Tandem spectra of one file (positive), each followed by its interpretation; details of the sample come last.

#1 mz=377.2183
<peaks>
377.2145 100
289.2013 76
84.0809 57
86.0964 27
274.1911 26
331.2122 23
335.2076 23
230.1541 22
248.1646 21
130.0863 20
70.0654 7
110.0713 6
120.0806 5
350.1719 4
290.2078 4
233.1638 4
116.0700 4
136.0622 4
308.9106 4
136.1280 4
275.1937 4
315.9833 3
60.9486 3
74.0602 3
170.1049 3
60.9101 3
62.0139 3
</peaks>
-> Losses from the precursor: C2H2O to 335.2076, CH2O2 to 331.2122. Candidate ion formulas, none certain: C19H29N4O4+, score 0.52. The first would be C19H28N4O4 as [M+H]+. Under C19H29N4O4+: fragment formulas: 335.2076 C17H27N4O3+, 331.2122 C18H27N4O2+, 289.2013 C16H25N4O+, 274.1911 C16H24N3O+, 248.1646 C15H22NO2+, 233.1638 C14H21N2O+, 230.1541 C15H20NO+, 130.0863 C6H12NO2+, 120.0806 C8H10N+, 116.0700 C5H10NO2+, 110.0713 C5H8N3+, 86.0964 C5H12N+, 84.0809 C5H10N+, 74.0602 C3H8NO+, 70.0654 C4H8N+. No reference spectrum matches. RT 175 s.

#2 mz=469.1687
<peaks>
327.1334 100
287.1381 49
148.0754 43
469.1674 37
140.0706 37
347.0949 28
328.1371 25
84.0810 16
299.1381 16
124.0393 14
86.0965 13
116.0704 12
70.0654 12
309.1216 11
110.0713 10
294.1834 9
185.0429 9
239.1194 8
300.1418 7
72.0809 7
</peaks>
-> By mass alone: 140.0706 C7H10NO2+, 124.0393 C6H6NO2+, 116.0704 C5H10NO2+, 110.0713 C5H8N3+, 86.0965 C5H12N+, 84.0810 C5H10N+, 72.0809 C4H10N+, 70.0654 C4H8N+. Formula: undetermined. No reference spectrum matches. RT 175 s.

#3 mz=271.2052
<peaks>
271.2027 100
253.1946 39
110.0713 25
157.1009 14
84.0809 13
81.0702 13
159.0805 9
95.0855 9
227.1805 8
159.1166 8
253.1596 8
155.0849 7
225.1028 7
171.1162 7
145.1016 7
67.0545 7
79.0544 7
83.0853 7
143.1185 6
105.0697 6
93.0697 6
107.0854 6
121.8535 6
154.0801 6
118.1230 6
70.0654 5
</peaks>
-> Losses from the precursor: H2O to 253.1946. By mass alone: 171.1162 C13H15+, 159.1166 C12H15+, 157.1009 C12H13+, 155.0849 C12H11+, 145.1016 C11H13+, 107.0854 C8H11+, 105.0697 C8H9+, 95.0855 C7H11+, 93.0697 C7H9+, 83.0853 C6H11+, 81.0702 C6H9+, 79.0544 C6H7+, 70.0654 C4H8N+, 67.0545 C5H7+. Formula: undetermined. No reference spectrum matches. RT 176 s.

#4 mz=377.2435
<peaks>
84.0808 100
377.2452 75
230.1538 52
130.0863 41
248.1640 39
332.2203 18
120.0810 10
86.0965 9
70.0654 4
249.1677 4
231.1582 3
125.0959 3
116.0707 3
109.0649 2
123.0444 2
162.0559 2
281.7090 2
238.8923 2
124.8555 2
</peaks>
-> By mass alone: 130.0863 C6H12NO2+, 120.0810 C8H10N+, 86.0965 C5H12N+, 84.0808 C5H10N+. Candidate ion formulas, none certain: C21H33N2O4+, score 0.36. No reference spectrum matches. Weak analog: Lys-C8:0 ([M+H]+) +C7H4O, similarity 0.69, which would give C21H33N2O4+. RT 176 s.

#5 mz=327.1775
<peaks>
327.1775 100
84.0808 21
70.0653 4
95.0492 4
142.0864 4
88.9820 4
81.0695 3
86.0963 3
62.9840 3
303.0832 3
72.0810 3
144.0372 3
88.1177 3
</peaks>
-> By mass alone: 142.0864 C7H12NO2+, 95.0492 C6H7O+, 86.0963 C5H12N+, 84.0808 C5H10N+, 81.0695 C6H9+, 72.0810 C4H10N+, 70.0653 C4H8N+. Formula: undetermined. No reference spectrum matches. RT 177 s.

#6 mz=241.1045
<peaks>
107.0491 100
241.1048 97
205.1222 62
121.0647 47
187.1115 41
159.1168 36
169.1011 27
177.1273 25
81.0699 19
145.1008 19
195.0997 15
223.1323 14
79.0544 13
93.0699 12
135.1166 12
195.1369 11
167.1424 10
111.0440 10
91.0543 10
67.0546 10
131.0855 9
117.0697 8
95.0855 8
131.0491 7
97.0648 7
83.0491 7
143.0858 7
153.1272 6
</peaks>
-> Best ion formula, uncertain: C10H18NaO5+. Another ion of the same compound would help confirm this. RT 179 s.

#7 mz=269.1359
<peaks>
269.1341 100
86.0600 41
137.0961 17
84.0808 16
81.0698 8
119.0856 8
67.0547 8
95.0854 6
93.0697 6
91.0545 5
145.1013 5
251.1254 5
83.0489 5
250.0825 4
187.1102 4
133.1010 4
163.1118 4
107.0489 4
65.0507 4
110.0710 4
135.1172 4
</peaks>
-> Losses from the precursor: H2O to 251.1254. By mass alone: 145.1013 C11H13+, 133.1010 C10H13+, 119.0856 C9H11+, 110.0710 C5H8N3+, 95.0854 C7H11+, 93.0697 C7H9+, 91.0545 C7H7+, 86.0600 C4H8NO+, 84.0808 C5H10N+, 83.0489 C5H7O+, 81.0698 C6H9+, 67.0547 C5H7+. Formula: undetermined. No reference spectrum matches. RT 179 s.

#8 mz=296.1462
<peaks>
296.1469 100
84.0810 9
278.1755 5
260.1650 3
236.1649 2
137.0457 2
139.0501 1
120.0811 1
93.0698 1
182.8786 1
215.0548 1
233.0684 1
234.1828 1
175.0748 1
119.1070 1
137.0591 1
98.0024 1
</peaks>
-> Best ion formula, uncertain: C19H22NS+. This scan alone may not settle the call. RT 180 s.

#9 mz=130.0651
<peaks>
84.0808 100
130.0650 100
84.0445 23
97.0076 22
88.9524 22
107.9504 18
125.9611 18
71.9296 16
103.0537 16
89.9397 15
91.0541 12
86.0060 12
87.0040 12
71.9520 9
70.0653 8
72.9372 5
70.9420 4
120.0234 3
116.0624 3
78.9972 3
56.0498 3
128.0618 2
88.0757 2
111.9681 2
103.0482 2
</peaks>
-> Composition C9H8N+; not identified further. Another ion of the same compound would help confirm this. Much of the strong signal is not assigned to this ion. RT 180 s.

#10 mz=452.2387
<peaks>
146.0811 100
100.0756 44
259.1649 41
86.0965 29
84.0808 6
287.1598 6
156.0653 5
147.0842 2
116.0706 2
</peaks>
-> C22H34N3O7+; most likely C22H33N3O7 as [M+H]+. No structure assigned. Class: Carboxylic acids and derivatives. RT 181 s.
Fragment ions: 287.1598 C13H23N2O5+; 259.1649 C12H23N2O4+; 156.0653 C7H10NO3+; 146.0811 C6H12NO3+; 100.0756 C5H10NO+; 86.0965 C5H12N+; 84.0808 C5H10N+

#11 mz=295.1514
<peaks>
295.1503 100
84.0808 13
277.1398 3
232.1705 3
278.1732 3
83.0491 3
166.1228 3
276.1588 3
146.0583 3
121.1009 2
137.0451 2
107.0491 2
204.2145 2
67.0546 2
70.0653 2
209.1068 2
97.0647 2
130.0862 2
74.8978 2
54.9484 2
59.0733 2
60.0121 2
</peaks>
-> By mass alone: 166.1228 C10H16NO+, 130.0862 C6H12NO2+, 121.1009 C9H13+, 97.0647 C6H9O+, 84.0808 C5H10N+, 83.0491 C5H7O+, 70.0653 C4H8N+, 67.0546 C5H7+. Formula: undetermined. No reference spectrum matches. RT 181 s.

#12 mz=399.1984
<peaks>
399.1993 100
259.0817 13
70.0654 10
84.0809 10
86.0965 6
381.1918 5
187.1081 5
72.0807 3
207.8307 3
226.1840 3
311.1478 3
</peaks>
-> By mass alone: 86.0965 C5H12N+, 84.0809 C5H10N+, 72.0807 C4H10N+, 70.0654 C4H8N+. Formula: undetermined. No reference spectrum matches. RT 181 s.

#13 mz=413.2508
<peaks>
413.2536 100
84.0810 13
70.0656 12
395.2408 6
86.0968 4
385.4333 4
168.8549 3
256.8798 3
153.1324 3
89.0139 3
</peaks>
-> Losses from the precursor: H2O to 395.2408. By mass alone: 86.0968 C5H12N+, 84.0810 C5H10N+, 70.0656 C4H8N+. Formula: undetermined. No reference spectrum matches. RT 182 s.

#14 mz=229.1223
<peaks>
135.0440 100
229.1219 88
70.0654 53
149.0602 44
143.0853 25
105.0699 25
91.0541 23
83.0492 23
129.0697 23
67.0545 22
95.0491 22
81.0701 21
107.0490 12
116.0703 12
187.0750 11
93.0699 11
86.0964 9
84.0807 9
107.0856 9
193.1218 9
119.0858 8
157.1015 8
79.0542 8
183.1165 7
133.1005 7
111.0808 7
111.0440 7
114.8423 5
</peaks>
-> Losses from the precursor: C3H6 to 187.0750. By mass alone: 157.1015 C12H13+, 143.0853 C11H11+, 133.1005 C10H13+, 129.0697 C10H9+, 119.0858 C9H11+, 111.0808 C7H11O+, 111.0440 C6H7O2+, 107.0856 C8H11+, 107.0490 C7H7O+, 105.0699 C8H9+, 95.0491 C6H7O+, 93.0699 C7H9+, 91.0541 C7H7+, 86.0964 C5H12N+, 84.0807 C5H10N+, 83.0492 C5H7O+, 81.0701 C6H9+, 79.0542 C6H7+, 70.0654 C4H8N+, 67.0545 C5H7+. Formula: undetermined. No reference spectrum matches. RT 182 s.

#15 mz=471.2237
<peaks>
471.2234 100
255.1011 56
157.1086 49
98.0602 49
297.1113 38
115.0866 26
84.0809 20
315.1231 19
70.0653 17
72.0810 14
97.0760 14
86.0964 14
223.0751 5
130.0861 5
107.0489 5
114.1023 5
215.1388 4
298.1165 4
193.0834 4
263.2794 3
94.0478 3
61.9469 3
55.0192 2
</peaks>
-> By mass alone: 130.0861 C6H12NO2+, 115.0866 C5H11N2O+, 114.1023 C5H12N3+, 107.0489 C7H7O+, 98.0602 C5H8NO+, 97.0760 C5H9N2+, 86.0964 C5H12N+, 84.0809 C5H10N+, 72.0810 C4H10N+, 70.0653 C4H8N+. Formula: undetermined. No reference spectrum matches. RT 182 s.

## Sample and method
Organism: Mus musculus
Acquired on: Q Exactive
Sleep: ad libitum
Material: stool
Treatment: MV
Time: necropsy
Extract: methanol-water (1:1)
Latitude and longitude as deposited: 42.06 N, 87.67 W
Strain: C57BL/6N
Method: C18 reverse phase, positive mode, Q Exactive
Dataset: ONR Primary - Stool
